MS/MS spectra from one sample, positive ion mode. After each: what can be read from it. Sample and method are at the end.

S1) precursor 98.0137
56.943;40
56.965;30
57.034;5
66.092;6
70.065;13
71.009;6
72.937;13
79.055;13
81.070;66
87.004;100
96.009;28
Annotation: Unassigned. The spectrum may be mixed. It comes off at 818 s. CE 30.

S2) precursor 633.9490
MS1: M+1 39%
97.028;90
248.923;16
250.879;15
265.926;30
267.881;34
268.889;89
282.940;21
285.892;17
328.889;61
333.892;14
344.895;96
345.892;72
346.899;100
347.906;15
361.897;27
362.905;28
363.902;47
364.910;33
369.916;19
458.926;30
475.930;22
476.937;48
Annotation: Reads as inorganic or metal-containing ion. It comes off at 837 s. CE 30.

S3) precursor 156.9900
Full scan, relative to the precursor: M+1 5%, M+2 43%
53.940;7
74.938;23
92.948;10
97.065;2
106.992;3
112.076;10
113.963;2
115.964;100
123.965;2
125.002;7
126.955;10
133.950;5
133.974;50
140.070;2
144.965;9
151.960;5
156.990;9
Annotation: Reads as inorganic or metal-containing ion. It comes off at 845 s. CE 30.

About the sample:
Source: Homo sapiens
Sample: time: 72 h pyruvate deprivation; method: positive mode, HSS T3 reversed phase; strain: RKO; material: colorectal cancer cells; treatment: nicotinamide 10 mM for 6 h, then pyruvate deprivation; sample source: cell
Study: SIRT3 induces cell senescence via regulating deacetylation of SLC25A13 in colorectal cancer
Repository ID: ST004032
